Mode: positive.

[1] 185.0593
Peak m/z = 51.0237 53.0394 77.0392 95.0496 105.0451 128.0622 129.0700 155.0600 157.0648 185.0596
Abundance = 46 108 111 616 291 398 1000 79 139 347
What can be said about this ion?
Ion formula probably C12H9O2+. CE 27.5.

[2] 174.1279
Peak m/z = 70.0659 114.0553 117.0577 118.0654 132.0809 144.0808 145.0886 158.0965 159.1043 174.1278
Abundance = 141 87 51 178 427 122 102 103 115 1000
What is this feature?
[M+H]+ of C12H15N, probably 2,2,4-Trimethyl-1,2-dihydroquinoline, CC1=CC(C)(C)Nc2ccccc21. CE 27.5.
Structure candidates for C12H15N [M+H]+, most likely first: 85% 2,2,4-Trimethyl-1,2-dihydroquinoline, CC1=CC(C)(C)Nc2ccccc21; 15% not listed

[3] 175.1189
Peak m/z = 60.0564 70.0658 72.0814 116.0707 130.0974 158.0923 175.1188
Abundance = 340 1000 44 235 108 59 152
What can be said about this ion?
[M+H]+ of C6H14N4O2; best candidate, uncertain: Arginine, NC(N)=NCCCC(N)C(=O)O. Class: Carboxylic acids and derivatives. CE 27.5.
Structure candidates for C6H14N4O2 [M+H]+, most likely first: 69% Arginine, NC(N)=NCCCC(N)C(=O)O; 31% not listed

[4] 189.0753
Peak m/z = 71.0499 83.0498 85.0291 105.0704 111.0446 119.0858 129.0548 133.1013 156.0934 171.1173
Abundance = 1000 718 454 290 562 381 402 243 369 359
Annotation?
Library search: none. Formula: undetermined. Losses from the precursor: C2H4O2 to 129.0548. Small ions: 111.0446 C6H7O2+, 85.0291 C4H5O2+, 83.0498 C5H7O+. CE 27.5.

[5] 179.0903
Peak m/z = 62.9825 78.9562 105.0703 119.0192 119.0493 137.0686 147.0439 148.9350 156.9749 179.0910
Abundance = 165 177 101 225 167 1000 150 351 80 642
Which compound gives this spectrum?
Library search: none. Formula: undetermined. Small ions: 105.0703 C8H9+. CE 27.5.

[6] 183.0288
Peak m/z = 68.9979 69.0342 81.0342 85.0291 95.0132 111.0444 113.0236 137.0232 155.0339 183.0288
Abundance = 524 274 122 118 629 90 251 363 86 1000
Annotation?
Ion C8H7O5+, likely [M+H]+ of C8H6O5; structure open. CE 27.5.
Structure candidates for C8H6O5 [M+H]+, most likely first: 11% 6-acetyl-4-oxopyran-2-carboxylic acid, CC(=O)c1cc(=O)cc(C(=O)O)o1; 5% CC(=O)c1coc(C(=O)O)cc1=O (in silico); 84% not listed

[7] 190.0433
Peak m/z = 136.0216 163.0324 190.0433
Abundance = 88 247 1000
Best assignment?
[M+H]+ of C9H7N3S; best candidate, uncertain: Tricyclazole, Cc1cccc2sc3nncn3c12. CE 27.5.
Structure candidates for C9H7N3S [M+H]+, most likely first: 56% Tricyclazole, Cc1cccc2sc3nncn3c12; 44% not listed

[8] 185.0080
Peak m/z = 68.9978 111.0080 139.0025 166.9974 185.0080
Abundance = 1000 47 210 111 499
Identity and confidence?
[M+H]+ of C7H4O6; best candidate, uncertain: Chelidonic acid, O=C(O)c1cc(=O)cc(C(=O)O)o1. CE 27.5.
Structure candidates for C7H4O6 [M+H]+, most likely first: 55% Chelidonic acid, O=C(O)c1cc(=O)cc(C(=O)O)o1; 7% 4-oxopyran-2,5-dicarboxylic acid, O=C(O)c1cc(=O)c(C(=O)O)co1; 4% 6-formyloxy-4-oxopyran-2-carboxylic acid, O=COc1cc(=O)cc(C(=O)O)o1; 4% 4,5,6-trihydroxy-1,3-benzodioxol-2-one, O=c1oc2cc(O)c(O)c(O)c2o1; 30% not listed

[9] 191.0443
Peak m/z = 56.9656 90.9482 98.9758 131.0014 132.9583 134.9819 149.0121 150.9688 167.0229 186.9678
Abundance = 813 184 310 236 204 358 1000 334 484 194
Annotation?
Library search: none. Formula: undetermined. Losses from the precursor: C4H8 to 134.9819. CE 27.5.

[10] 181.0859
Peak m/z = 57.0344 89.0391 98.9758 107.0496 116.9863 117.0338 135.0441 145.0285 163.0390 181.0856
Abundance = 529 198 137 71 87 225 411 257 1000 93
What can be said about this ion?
Ion C10H13O3+, likely [M+H]+ of C10H12O3; structure open. Some main peaks are unassigned, so the spectrum may be mixed. CE 27.5.

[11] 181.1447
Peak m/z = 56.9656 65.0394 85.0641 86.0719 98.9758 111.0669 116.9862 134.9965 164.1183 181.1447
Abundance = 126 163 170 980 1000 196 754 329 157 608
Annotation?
Ion formula probably C9H17N4+. CE 27.5.

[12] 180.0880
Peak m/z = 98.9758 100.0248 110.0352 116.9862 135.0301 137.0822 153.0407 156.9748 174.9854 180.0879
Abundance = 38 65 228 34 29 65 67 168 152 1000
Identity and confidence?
Ion C7H10N5O+, likely [M+H]+ of C7H9N5O; structure open. CE 27.5.

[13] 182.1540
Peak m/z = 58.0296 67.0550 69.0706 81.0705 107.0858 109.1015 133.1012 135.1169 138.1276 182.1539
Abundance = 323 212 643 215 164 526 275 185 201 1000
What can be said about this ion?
Ion C11H20NO+, likely [M+H]+ of C11H19NO; structure open. CE 27.5.

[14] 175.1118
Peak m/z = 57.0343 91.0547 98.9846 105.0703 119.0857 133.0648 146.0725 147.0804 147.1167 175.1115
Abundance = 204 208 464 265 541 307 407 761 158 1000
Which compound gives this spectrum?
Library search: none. Formula: undetermined. Losses from the precursor: CO to 147.1167, C2H4 to 147.0804, C3H6 to 133.0648. Small ions: 119.0857 C9H11+, 105.0703 C8H9+, 91.0547 C7H7+. CE 27.5.

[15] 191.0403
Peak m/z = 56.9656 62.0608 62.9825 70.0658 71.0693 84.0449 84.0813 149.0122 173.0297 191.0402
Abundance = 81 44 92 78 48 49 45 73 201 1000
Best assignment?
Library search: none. Formula: undetermined. Losses from the precursor: H2O to 173.0297. CE 27.5.

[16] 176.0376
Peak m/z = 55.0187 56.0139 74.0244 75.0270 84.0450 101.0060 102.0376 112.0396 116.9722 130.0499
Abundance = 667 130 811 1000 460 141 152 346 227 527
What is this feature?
Ion formula probably C6H10NO3S+. CE 27.5.

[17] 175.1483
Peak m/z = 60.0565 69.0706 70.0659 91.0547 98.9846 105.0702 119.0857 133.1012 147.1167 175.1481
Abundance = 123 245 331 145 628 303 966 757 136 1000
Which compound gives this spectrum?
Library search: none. Formula: undetermined. Losses from the precursor: C2H4 to 147.1167, C3H6 to 133.1012, C4H8 to 119.0857. Small ions: 133.1012 C10H13+, 119.0857 C9H11+, 105.0702 C8H9+. CE 27.5.

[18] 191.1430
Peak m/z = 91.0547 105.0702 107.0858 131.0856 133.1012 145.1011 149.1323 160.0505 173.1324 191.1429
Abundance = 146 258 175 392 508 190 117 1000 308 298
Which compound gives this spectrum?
Ion formula C13H19O+; adduct and structure open. CE 27.5.
Structure candidates for C13H18O [M+H]+, most likely first: 8% 4-(6,6-dimethyl-2-bicyclo[3.1.1]hept-2-enyl)but-3-en-2-one, CC(=O)C=CC1=CCC2CC1C2(C)C; 4% 4-[(E)-but-2-enylidene]-3,5,5-trimethylcyclohex-2-en-1-one, CC=CC=C1C(C)=CC(=O)CC1(C)C; 88% not listed

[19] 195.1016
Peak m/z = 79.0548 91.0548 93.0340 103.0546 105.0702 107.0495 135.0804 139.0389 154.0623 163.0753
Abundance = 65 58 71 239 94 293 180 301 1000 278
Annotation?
Ion formula C11H15O3+; adduct and structure open. CE 27.5.

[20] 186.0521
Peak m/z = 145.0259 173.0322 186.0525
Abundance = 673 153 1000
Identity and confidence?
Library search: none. Tentative formulas, best first: C4H13NO5P+ (43% of fragment height). CE 27.5.

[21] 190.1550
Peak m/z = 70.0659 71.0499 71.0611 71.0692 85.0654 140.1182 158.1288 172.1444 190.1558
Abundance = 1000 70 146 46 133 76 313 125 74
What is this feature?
Ion C8H20N3O2+, likely [M+H]+ of C8H19N3O2; structure open. CE 27.5.

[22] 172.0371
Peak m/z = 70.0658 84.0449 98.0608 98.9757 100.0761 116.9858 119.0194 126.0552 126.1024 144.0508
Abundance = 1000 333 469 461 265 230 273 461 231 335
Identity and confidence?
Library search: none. Formula: undetermined. Small ions: 84.0449 C4H6NO+. CE 27.5.

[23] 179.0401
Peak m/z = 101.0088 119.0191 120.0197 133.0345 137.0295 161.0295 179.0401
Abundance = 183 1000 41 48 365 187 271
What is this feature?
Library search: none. Formula: undetermined. Losses from the precursor: H2O to 161.0295, C2H2O to 137.0295, C2H4O2 to 119.0191. CE 27.5.

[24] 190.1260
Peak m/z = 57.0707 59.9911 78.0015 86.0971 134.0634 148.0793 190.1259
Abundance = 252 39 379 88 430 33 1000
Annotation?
Ion C9H20NOS+, likely [M+H]+ of C9H19NOS; structure open. CE 27.5.

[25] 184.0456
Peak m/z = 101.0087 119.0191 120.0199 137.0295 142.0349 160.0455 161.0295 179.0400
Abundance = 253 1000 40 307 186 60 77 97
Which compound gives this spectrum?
Likely magnesium adduct ion: MgC6H10NO4+. CE 27.5.

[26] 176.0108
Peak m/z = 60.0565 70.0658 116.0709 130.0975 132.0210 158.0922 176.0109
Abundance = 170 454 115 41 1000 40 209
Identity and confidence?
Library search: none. Formula: undetermined. Losses from the precursor: CO2 to 132.0210. CE 27.5.

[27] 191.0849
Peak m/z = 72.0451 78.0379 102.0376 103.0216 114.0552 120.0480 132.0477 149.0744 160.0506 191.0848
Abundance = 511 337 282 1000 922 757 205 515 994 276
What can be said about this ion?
Ion C7H15N2O2S+, likely [M+H]+ of C7H14N2O2S; structure open. Class: Carboxylic acids and derivatives. CE 27.5.
Structure candidates for C7H14N2O2S [M+H]+, most likely first: 38% S-[2-(3-aminopropanoylamino)ethyl] ethanethioate, CC(=O)SCCNC(=O)CCN; 4% CC(=O)NCCC(=O)SCCN (in silico); 58% not listed

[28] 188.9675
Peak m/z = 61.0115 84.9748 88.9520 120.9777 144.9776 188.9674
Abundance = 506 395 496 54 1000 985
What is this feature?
Ion formula probably C6H5O3S2+. CE 27.5.

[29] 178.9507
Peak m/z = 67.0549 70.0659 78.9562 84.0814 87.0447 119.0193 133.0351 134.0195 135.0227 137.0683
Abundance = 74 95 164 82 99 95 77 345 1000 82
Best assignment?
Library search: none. Formula: undetermined. CE 27.5.

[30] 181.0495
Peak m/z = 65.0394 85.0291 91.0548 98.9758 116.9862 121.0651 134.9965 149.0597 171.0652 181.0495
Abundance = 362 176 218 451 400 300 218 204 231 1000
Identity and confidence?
Ion formula C9H9O4+; adduct and structure open. CE 27.5.

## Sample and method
Species named by the depositors: Scutellaria barbata
Instrument: Q Exactive
Project: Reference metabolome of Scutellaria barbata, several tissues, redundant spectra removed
